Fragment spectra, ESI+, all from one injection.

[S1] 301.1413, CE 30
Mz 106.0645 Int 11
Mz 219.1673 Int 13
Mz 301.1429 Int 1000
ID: Composition C16H22NaO4+; not identified further. A better scan would help confirm this. Elutes at 1.7 min.

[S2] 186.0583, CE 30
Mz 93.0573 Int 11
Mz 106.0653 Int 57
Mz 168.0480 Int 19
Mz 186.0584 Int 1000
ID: Ion formula probably C8H12NO2S+. This spectrum alone may not be enough to confirm it. Confidence 0.77. Elutes at 1.6 min.
Annotated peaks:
  186.0584 = precursor
  168.0480 = C8H10NOS+ loss of H2O
  106.0653 = C7H8N+ loss of CH4O2S
  93.0573 = C6H7N+•

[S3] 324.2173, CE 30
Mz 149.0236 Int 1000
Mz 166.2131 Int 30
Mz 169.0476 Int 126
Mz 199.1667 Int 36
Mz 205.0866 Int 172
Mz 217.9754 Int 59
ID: Ion C18H30NO4+, likely [M+NH4]+ of C18H26O4; structure open. Likely class: Benzene and substituted derivatives. Confidence 0.82. Elutes at 1.6 min.
Annotated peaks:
  149.0236 = C8H5O3+ loss of C10H25NO
Possible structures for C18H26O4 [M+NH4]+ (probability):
  1-O-butyl 2-O-hexyl benzene-1,2-dicarboxylate, CCCCCCOC(=O)c1ccccc1C(=O)OCCCC: 0.12
  something else: 0.88

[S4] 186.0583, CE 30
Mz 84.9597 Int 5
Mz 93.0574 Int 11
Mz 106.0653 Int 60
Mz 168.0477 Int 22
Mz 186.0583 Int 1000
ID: Ion formula probably C8H12NO2S+. This spectrum alone may not be enough to confirm it. Confidence 0.71. Elutes at 1.5 min.
Annotated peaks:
  186.0583 = precursor
  168.0477 = C8H10NOS+ loss of H2O
  106.0653 = C7H8N+ loss of CH4O2S
  93.0574 = C6H7N+•

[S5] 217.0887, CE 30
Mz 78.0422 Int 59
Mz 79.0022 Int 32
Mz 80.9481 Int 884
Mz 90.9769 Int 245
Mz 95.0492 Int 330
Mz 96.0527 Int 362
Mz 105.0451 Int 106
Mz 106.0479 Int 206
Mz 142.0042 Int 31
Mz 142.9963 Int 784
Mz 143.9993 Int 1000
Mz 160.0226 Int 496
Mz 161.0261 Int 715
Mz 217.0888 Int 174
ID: Mass differences fit C4H8 to 161.0261. By mass alone: 95.0492 C6H7O+. Elutes at 1.6 min.

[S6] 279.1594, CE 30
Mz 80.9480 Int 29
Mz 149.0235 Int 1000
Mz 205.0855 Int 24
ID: Tentatively Dibutyl phthalate, CCCCOC(=O)c1ccccc1C(=O)OCCCC or a related isomer (C16H22O4, [M+H]+). Confidence 0.57. Elutes at 1.7 min.
Annotated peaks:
  149.0235 = C8H5O3+ loss of C8H18O
Possible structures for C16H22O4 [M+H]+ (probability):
  Dibutyl phthalate, CCCCOC(=O)c1ccccc1C(=O)OCCCC: 0.44
  Diisobutyl phthalate, CC(C)COC(=O)c1ccccc1C(=O)OCC(C)C: 0.04
  Octyl hydrogen phthalate, CCCCCCCCOC(=O)c1ccccc1C(=O)O: 0.04
  Butyl isobutyl phthalate, CCCCOC(=O)c1ccccc1C(=O)OCC(C)C: 0.03
  something else: 0.45

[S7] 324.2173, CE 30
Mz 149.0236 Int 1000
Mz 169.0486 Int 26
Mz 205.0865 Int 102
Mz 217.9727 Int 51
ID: Ion C18H30NO4+, likely [M+NH4]+ of C18H26O4; structure open. Confidence 0.96. Elutes at 1.6 min.
Annotated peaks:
  149.0236 = C8H5O3+ loss of C10H25NO
Possible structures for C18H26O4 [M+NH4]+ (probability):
  1-O-butyl 2-O-hexyl benzene-1,2-dicarboxylate, CCCCCCOC(=O)c1ccccc1C(=O)OCCCC: 0.13
  something else: 0.87

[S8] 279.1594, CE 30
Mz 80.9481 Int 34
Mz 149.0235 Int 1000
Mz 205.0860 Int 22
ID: Tentatively Dibutyl phthalate, CCCCOC(=O)c1ccccc1C(=O)OCCCC or a related isomer (C16H22O4, [M+H]+). Confidence 0.57. Elutes at 1.6 min.
Annotated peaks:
  149.0235 = C8H5O3+ loss of C8H18O
Possible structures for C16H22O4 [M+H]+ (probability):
  Dibutyl phthalate, CCCCOC(=O)c1ccccc1C(=O)OCCCC: 0.38
  Diisobutyl phthalate, CC(C)COC(=O)c1ccccc1C(=O)OCC(C)C: 0.04
  Octyl hydrogen phthalate, CCCCCCCCOC(=O)c1ccccc1C(=O)O: 0.03
  something else: 0.55

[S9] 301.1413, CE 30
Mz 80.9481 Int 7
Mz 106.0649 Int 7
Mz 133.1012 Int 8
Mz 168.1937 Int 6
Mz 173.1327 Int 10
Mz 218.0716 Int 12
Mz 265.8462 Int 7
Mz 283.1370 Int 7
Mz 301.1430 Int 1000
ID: Composition C16H22NaO4+; not identified further. This ion alone may not settle the call. Elutes at 1.6 min.

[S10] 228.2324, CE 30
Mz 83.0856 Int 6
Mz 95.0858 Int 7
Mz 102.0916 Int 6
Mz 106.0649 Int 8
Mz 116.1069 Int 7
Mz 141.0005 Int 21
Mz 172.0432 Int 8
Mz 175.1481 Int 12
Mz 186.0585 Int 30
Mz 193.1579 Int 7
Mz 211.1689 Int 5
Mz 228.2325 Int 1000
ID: Ion C14H30NO+, likely [M+H]+ of C14H29NO; structure open. Elutes at 1.5 min.

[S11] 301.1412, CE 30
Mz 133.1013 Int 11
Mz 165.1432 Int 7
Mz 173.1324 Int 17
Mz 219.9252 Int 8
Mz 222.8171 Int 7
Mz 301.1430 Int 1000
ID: Tentatively Dibutyl phthalate, CCCCOC(=O)c1ccccc1C(=O)OCCCC or a related isomer (C16H22O4, [M+Na]+). This ion alone may not settle the call. Confidence 0.54. Elutes at 1.6 min.
Annotated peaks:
  301.1430 = precursor
  173.1324 = C13H17+ loss of C3H5NaO4
  133.1013 = C10H13+ loss of C6H9NaO4

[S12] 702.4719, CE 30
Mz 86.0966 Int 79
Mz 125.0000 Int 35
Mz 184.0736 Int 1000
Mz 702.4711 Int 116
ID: Ion formula probably C37H69NO9P+. Elutes at 1.6 min.
Annotated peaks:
  702.4711 = precursor
  184.0736 = C5H15NO4P+
  86.0966 = C5H12N+

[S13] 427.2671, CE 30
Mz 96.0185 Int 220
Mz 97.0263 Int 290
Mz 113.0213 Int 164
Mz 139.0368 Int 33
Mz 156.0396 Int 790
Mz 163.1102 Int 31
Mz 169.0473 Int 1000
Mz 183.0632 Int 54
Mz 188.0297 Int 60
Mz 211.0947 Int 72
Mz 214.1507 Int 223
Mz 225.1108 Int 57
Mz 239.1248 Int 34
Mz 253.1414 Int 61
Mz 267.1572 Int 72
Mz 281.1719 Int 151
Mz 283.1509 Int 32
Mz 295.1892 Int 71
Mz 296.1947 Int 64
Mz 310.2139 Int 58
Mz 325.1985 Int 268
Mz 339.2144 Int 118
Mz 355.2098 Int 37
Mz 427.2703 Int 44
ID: Ion formula probably C21H40NaO7+. A better scan would help confirm this. Confidence 0.71. Elutes at 1.6 min.
Annotated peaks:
  427.2703 = precursor
  339.2144 = C17H32NaO5+ loss of C4H8O2
  325.1985 = C16H30NaO5+ loss of C5H10O2
  295.1892 = C15H28NaO4+ loss of C6H12O3
  281.1719 = C14H26NaO4+ loss of C7H14O3
  267.1572 = C13H24NaO4+ loss of C8H16O3
  253.1414 = C12H22NaO4+ loss of C9H18O3
  225.1108 = C10H18NaO4+
  211.0947 = C9H16NaO4+
  183.0632 = C7H12NaO4+
  169.0473 = C6H10NaO4+
  113.0213 = C3H6NaO3+
  97.0263 = C3H6NaO2+

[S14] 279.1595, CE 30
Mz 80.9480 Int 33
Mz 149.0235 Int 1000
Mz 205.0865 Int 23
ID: Tentatively Dibutyl phthalate, CCCCOC(=O)c1ccccc1C(=O)OCCCC or a related isomer (C16H22O4, [M+H]+). Confidence 0.57. Elutes at 1.6 min.
Annotated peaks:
  149.0235 = C8H5O3+ loss of C8H18O
Possible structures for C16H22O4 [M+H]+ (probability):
  Dibutyl phthalate, CCCCOC(=O)c1ccccc1C(=O)OCCCC: 0.38
  Diisobutyl phthalate, CC(C)COC(=O)c1ccccc1C(=O)OCC(C)C: 0.04
  Octyl hydrogen phthalate, CCCCCCCCOC(=O)c1ccccc1C(=O)O: 0.03
  something else: 0.55

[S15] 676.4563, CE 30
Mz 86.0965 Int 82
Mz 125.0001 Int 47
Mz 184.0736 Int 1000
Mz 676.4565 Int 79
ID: Ion formula probably C35H67NO9P+. Elutes at 1.6 min.
Annotated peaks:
  676.4565 = precursor
  184.0736 = C5H15NO4P+
  125.0001 = C2H6O4P+
  86.0965 = C5H12N+

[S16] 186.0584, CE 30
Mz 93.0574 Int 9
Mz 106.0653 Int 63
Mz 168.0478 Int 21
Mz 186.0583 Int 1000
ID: Ion formula probably C8H12NO2S+. This spectrum alone may not be enough to confirm it. Confidence 0.81. Elutes at 1.7 min.
Annotated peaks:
  186.0583 = precursor
  168.0478 = C8H10NOS+ loss of H2O
  106.0653 = C7H8N+ loss of CH4O2S
  93.0574 = C6H7N+•

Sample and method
Organism: Arabidopsis thaliana
Instrument: Thermo Q Exactive HF hybrid Orbitrap
Method: lipidomics, CSH C18, positive mode
Material: plant tissue
Dataset: Arabidopsis Nit1 knockout metabolomics
Repository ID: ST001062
